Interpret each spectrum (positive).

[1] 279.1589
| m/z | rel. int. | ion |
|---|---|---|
| 95.0852 | 82 | C7H11+ |
| 109.1007 | 112 | C8H13+ |
| 111.0441 | 58 | C6H7O2+ |
| 121.1009 | 72 | C9H13+ |
| 123.0806 | 59 | C8H11O+ |
| 137.0960 | 176 | C9H13O+ |
| 149.0236 | 999 | C8H5O3+ |
| 149.1320 | 58 | C11H17+ |
| 151.1117 | 71 | C10H15O+ |
| 233.1519 | 68 |  |
| 261.1490 | 53 | C16H21O3+ loss of H2O |
| 261.1854 | 65 |  |
| 261.2223 | 109 |  |
| 279.1568 | 502 | C16H23O4+ (precursor) |
Identity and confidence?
Likely formula C16H22O4 ([M+H]+, ion C16H23O4+). Class: Benzene and substituted derivatives. (p = 1.00). Retention 7.9 min.
Ranked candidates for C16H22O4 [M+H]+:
Dibutyl phthalate, CCCCOC(=O)c1ccccc1C(=O)OCCCC (30%)
Octyl hydrogen phthalate, CCCCCCCCOC(=O)c1ccccc1C(=O)O (7%)
Diisobutyl phthalate, CC(C)COC(=O)c1ccccc1C(=O)OCC(C)C (6%)
MEHP, CCCCC(CC)COC(=O)c1ccccc1C(=O)O (6%)
none of these (51%)

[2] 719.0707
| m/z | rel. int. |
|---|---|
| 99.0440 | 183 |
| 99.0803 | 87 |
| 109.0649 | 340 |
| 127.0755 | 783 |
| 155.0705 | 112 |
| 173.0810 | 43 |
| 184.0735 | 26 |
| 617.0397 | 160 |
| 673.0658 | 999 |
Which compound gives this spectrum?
Neutral losses: CH2O2 to 673.0658. Tentative formulas, best first: C30H23O21+ (97% of fragment height); C28H24NaO21+ (97% of fragment height). The first would be C30H22O21 as [M+H]+. If C30H23O21+: peaks explained: 673.0658 C29H21O19+, 617.0397 C26H17O18+, 155.0705 C8H11O3+, 127.0755 C7H11O2+, 109.0649 C7H9O+, 99.0803 C6H11O+, 99.0440 C5H7O2+. Retention 8.0 min.

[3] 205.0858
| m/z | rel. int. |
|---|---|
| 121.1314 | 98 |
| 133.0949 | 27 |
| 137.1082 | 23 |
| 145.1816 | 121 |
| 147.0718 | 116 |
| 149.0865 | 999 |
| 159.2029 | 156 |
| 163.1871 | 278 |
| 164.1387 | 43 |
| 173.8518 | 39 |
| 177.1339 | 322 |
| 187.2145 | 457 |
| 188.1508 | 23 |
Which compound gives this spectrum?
Ion formula probably C12H13O3+. This scan alone may not settle the call. Much of the strong signal is not assigned to this ion. Retention 7.9 min.

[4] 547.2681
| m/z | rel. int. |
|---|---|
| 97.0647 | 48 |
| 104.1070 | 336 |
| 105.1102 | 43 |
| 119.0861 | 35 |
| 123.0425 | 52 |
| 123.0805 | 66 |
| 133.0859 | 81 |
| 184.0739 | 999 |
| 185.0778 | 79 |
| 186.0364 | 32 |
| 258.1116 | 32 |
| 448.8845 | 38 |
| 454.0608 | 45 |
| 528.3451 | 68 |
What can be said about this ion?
Small ions: 133.0859 C6H13O3+, 123.0805 C8H11O+, 104.1070 C5H14NO+. Retention 7.7 min.

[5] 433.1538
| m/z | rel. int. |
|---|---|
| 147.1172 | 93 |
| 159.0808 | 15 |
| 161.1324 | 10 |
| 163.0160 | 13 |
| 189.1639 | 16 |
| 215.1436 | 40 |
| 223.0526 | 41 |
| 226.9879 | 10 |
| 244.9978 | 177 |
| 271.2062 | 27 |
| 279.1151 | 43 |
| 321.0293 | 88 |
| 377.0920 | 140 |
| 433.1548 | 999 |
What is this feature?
Neutral losses: C4H8 to 377.0920. Small ions: 161.1324 C12H17+, 147.1172 C11H15+. Tentative formulas, best first: C24H27NaO4P+ (100% of fragment height). Retention 7.7 min.

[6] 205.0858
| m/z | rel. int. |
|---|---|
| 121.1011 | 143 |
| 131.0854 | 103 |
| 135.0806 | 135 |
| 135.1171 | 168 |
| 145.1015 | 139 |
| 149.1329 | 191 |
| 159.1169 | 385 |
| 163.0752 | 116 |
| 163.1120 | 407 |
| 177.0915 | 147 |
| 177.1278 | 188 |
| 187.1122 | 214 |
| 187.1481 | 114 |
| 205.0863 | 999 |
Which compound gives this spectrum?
Ion formula probably C12H13O3+. This scan alone may not settle the call. Retention 7.9 min.

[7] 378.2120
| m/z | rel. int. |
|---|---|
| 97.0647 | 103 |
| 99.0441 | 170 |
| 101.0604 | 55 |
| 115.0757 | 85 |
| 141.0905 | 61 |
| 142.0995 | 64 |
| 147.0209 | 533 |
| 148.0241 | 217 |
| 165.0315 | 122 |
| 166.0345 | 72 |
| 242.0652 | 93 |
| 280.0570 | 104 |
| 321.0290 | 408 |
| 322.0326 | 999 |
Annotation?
Small ions: 115.0757 C6H11O2+, 101.0604 C5H9O2+, 99.0441 C5H7O2+, 97.0647 C6H9O+. Retention 7.6 min.

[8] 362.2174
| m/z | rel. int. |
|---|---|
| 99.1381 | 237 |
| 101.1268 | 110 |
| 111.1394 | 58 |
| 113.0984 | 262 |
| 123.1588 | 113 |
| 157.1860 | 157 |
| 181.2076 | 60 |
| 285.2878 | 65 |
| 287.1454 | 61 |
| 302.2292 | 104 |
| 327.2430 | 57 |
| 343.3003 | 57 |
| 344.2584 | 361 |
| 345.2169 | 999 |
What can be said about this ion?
Ion formula C17H32NO7+; adduct and structure open. This scan alone may not settle the call. Much of the strong signal is not assigned to this ion. Retention 7.7 min.

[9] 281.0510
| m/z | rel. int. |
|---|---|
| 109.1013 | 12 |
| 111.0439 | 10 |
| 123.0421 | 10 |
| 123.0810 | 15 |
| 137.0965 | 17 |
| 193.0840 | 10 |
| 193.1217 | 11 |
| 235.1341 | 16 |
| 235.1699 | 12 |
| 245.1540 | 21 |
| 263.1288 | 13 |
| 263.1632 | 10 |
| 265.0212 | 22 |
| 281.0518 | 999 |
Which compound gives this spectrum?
Unassigned. Retention 7.7 min.

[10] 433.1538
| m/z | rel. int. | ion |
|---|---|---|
| 117.0101 | 229 |  |
| 147.0209 | 192 | C5H8O3P+ |
| 147.1169 | 27 |  |
| 165.0313 | 41 | C5H10O4P+ |
| 175.0160 | 30 |  |
| 241.0620 | 22 |  |
| 244.9978 | 102 | C5H11O7P2+ |
| 321.0292 | 611 | C11H15O7P2+ |
| 347.0812 | 56 | C14H21O6P2+ loss of C5H10O |
| 377.0919 | 999 | C15H23O7P2+ loss of C4H8 |
| 433.1541 | 338 | C19H31O7P2+ (precursor) |
What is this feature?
Ion formula probably C19H31O7P2+. (p = 0.54). Retention 7.6 min.
Ranked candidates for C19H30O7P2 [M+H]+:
CC(C)(C)c1ccc(OP2(=O)OCC3(COP(=O)(O)C3)CO2)c(C(C)(C)C)c1 (in silico) (16%)
none of these (84%)

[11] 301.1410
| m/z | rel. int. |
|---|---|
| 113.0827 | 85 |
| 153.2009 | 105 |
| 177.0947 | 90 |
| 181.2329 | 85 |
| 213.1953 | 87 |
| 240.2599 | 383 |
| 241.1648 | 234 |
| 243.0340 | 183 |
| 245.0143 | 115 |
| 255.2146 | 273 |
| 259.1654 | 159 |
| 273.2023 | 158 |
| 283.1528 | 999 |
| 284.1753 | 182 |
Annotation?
Ion formula C16H22NaO4+; adduct and structure open. This ion alone may not settle the call. Much of the strong signal is not assigned to this ion. Retention 7.5 min.

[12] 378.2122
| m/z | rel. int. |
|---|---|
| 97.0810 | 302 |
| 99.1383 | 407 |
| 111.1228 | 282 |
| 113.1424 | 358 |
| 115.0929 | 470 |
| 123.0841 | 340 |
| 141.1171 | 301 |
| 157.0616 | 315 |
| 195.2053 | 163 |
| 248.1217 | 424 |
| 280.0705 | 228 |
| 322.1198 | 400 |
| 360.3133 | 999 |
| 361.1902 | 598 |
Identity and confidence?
Small ions: 157.0616 C6H9N2O3+. Retention 7.8 min.

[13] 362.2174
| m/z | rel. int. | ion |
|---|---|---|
| 95.0852 | 152 | C7H11+ |
| 97.0648 | 719 | C6H9O+ |
| 99.0441 | 999 | C5H7O2+ |
| 101.0599 | 326 | C5H9O2+ |
| 109.1019 | 132 | C8H13+ |
| 111.0804 | 321 | C7H11O+ |
| 113.0597 | 508 | C6H9O2+ |
| 115.0755 | 346 | C6H11O2+ |
| 119.0859 | 413 | C9H11+ |
| 120.0890 | 167 |  |
| 121.1008 | 159 | C9H13+ |
| 123.0805 | 340 | C8H11O+ |
| 131.0706 | 206 | C6H11O3+ |
| 157.0854 | 232 | C8H13O3+ |
What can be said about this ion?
Ion formula probably C17H32NO7+. (p = 0.59). Retention 7.7 min.

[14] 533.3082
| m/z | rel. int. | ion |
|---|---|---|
| 95.0856 | 628 | C7H11+ |
| 97.0649 | 423 | C6H9O+ |
| 99.0439 | 642 | C5H7O2+ |
| 109.1017 | 667 | C8H13+ |
| 113.0602 | 599 | C6H9O2+ |
| 123.0414 | 804 | C5H8NaO2+ |
| 123.0808 | 999 | C8H11O+ |
| 123.1169 | 770 | C9H15+ |
| 133.0865 | 656 |  |
| 137.0959 | 467 | C9H13O+ |
| 181.0808 | 479 |  |
| 255.1184 | 586 |  |
| 445.3603 | 430 |  |
| 473.3621 | 443 |  |
Annotation?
Ion formula probably C28H46NaO8+. This scan alone may not settle the call. (p = 0.75). Retention 7.5 min.

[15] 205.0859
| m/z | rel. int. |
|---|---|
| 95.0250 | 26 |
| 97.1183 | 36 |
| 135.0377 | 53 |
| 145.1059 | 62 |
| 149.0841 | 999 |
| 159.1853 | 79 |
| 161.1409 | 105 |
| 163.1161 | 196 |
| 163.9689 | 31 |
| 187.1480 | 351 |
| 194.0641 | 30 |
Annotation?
Ion formula probably C12H13O3+. This scan alone may not settle the call. Much of the strong signal is not assigned to this ion. Retention 7.7 min.

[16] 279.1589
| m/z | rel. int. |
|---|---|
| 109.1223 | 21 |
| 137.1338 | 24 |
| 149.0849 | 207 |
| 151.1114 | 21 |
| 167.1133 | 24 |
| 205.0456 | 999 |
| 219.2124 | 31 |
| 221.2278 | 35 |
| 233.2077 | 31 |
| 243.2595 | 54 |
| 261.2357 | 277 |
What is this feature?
Ion formula C16H23O4+; adduct and structure open. This scan alone may not settle the call. Much of the strong signal is not assigned to this ion. Retention 7.6 min.

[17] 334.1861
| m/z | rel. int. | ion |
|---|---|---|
| 97.0648 | 113 | C6H9O+ |
| 99.0445 | 91 | C5H7O2+ |
| 101.0591 | 65 | C5H9O2+ |
| 103.9917 | 48 |  |
| 109.0650 | 66 | C7H9O+ |
| 113.0597 | 46 | C6H9O2+ |
| 115.0754 | 54 | C6H11O2+ |
| 119.0857 | 999 | C9H11+ |
| 120.0890 | 624 |  |
| 169.0862 | 47 | C9H13O3+ |
| 212.2381 | 142 |  |
| 213.2412 | 273 |  |
| 316.1885 | 70 |  |
| 316.2250 | 50 |  |
Annotation?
Ion formula probably C15H28NO7+. The call may need more than this one scan. (p = 0.75). Retention 7.6 min.

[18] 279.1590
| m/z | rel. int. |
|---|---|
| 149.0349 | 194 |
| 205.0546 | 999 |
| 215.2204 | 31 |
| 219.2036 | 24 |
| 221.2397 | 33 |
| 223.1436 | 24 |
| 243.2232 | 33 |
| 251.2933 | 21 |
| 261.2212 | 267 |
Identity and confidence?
Ion formula C16H23O4+; adduct and structure open. This scan alone may not settle the call. Much of the strong signal is not assigned to this ion. Retention 7.8 min.

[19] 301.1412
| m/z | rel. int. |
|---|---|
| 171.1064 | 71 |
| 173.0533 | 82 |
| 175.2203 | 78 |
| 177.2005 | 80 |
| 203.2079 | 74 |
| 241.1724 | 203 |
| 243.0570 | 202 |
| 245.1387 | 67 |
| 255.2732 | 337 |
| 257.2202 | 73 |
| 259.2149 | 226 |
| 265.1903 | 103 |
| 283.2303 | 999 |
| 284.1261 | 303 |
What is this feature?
Ion formula C16H22NaO4+; adduct and structure open. This ion alone may not settle the call. Much of the strong signal is not assigned to this ion. Retention 7.7 min.

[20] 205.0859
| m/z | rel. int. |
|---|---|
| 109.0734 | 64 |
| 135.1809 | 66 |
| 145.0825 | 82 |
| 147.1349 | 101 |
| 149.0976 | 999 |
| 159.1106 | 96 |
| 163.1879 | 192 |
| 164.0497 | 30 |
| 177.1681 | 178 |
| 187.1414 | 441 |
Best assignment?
Ion formula probably C12H13O3+. This scan alone may not settle the call. Much of the strong signal is not assigned to this ion. Retention 7.6 min.

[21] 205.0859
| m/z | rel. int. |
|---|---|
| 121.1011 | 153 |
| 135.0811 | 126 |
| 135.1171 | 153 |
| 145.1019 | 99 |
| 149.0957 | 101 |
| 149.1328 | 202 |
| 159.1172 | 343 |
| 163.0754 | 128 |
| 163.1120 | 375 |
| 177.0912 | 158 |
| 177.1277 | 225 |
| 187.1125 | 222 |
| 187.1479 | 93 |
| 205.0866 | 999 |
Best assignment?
Ion formula probably C12H13O3+. This scan alone may not settle the call. Retention 7.6 min.

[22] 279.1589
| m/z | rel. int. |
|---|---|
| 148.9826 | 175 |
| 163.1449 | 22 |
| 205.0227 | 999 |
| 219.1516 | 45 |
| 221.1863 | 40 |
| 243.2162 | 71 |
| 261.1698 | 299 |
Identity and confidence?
Ion formula C16H23O4+; adduct and structure open. This scan alone may not settle the call. Much of the strong signal is not assigned to this ion. Retention 7.9 min.

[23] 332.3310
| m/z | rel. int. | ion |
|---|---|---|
| 119.0857 | 795 | C9H11+ |
| 212.2378 | 213 | C14H30N+ |
| 214.2535 | 36 | C14H32N+ |
| 332.3319 | 999 | C23H42N+ (precursor) |
Best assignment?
[M]+ of C23H42N; probably dodecyl-[(4-ethylphenyl)methyl]-dimethylazanium, CCCCCCCCCCCC[N+](C)(C)Cc1ccc(CC)cc1 or a near isomer. Class: Benzene and substituted derivatives. (p = 0.72). Retention 7.4 min.
Ranked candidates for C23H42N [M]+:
dodecyl-[(4-ethylphenyl)methyl]-dimethylazanium, CCCCCCCCCCCC[N+](C)(C)Cc1ccc(CC)cc1 (72%)
none of these (28%)

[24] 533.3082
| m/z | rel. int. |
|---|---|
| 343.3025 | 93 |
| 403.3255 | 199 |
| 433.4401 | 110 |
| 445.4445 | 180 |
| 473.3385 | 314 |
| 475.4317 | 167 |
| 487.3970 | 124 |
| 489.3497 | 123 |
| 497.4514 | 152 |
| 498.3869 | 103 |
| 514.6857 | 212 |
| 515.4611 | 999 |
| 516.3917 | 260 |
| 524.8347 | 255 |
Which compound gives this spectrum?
Ion formula probably C28H46NaO8+. This scan alone may not settle the call. Much of the strong signal is not assigned to this ion. Retention 7.5 min.

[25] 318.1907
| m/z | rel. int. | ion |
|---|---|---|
| 95.0855 | 48 | C7H11+ |
| 97.0648 | 436 | C6H9O+ |
| 99.0441 | 999 | C5H7O2+ |
| 101.0598 | 123 | C5H9O2+ |
| 109.0651 | 61 | C7H9O+ |
| 109.1013 | 48 | C8H13+ |
| 111.0442 | 49 | C6H7O2+ |
| 113.0597 | 90 | C6H9O2+ |
| 115.0755 | 326 | C6H11O2+ |
| 123.0810 | 102 | C8H11O+ |
| 141.0916 | 78 | C8H13O2+ |
| 145.0501 | 49 | C6H9O4+ |
| 157.0862 | 339 | C8H13O3+ |
| 169.0856 | 57 | C9H13O3+ |
Best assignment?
Likely formula C15H24O6 ([M+NH4]+, ion C15H28NO6+). (p = 0.87). Retention 7.4 min.
Ranked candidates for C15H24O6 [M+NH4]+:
CC=COC1C(C2COC(C)(C)O2)OC2OC(C)(C)OC21 (11%)
none of these (89%)

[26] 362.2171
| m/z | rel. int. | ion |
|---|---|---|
| 95.0855 | 171 | C7H11+ |
| 97.0648 | 572 | C6H9O+ |
| 99.0440 | 999 | C5H7O2+ |
| 101.0597 | 306 | C5H9O2+ |
| 111.0803 | 191 | C7H11O+ |
| 113.0598 | 550 | C6H9O2+ |
| 115.0753 | 247 | C6H11O2+ |
| 119.0858 | 566 | C9H11+ |
| 120.0891 | 246 |  |
| 121.1008 | 130 | C9H13+ |
| 123.0807 | 220 | C8H11O+ |
| 132.1382 | 160 |  |
| 137.0964 | 172 | C9H13O+ |
| 157.0869 | 150 | C8H13O3+ |
Best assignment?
Ion formula probably C17H32NO7+. (p = 0.59). Retention 7.5 min.

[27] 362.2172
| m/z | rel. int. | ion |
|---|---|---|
| 95.0851 | 254 | C7H11+ |
| 97.0648 | 557 | C6H9O+ |
| 99.0440 | 999 | C5H7O2+ |
| 101.0595 | 393 | C5H9O2+ |
| 111.0806 | 218 | C7H11O+ |
| 113.0597 | 470 | C6H9O2+ |
| 115.0755 | 325 | C6H11O2+ |
| 119.0852 | 483 | C9H11+ |
| 120.0899 | 189 |  |
| 123.0802 | 329 | C8H11O+ |
| 131.0706 | 166 | C6H11O3+ |
| 157.0866 | 189 | C8H13O3+ |
| 241.2734 | 162 |  |
| 291.2319 | 220 |  |
Annotation?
Ion formula probably C17H32NO7+. (p = 0.59). Retention 7.8 min.

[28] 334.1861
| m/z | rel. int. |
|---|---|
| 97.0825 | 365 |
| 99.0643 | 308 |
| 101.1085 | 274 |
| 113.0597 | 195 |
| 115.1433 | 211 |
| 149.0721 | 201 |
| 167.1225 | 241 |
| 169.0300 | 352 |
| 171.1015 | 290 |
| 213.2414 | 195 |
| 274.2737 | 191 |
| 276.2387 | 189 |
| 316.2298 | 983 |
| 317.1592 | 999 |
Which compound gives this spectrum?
Neutral losses: NH3 to 317.1592. Small ions: 113.0597 C6H9O2+. Retention 7.6 min.

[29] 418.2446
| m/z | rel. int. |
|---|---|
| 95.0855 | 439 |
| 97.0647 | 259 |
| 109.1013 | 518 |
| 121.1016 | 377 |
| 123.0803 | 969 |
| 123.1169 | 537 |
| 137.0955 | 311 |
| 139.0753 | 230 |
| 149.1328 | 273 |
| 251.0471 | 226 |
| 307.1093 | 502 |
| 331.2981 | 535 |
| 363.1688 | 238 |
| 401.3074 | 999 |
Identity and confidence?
Small ions: 149.1328 C11H17+, 123.1169 C9H15+, 123.0803 C8H11O+, 121.1016 C9H13+, 109.1013 C8H13+, 97.0647 C6H9O+, 95.0855 C7H11+. Retention 7.5 min.

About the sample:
Species: Homo sapiens
Acquired on: LTQ Orbitrap Velos
Sample: method: lipidomics LC-MS/MS positive mode, LTQ Orbitrap Velos; material: hepatocarcinoma cell line cells; treatment: mock infection (no virus); extract: chloroform/methanol lipid phase (MPLEx); time: 48 h
Dataset: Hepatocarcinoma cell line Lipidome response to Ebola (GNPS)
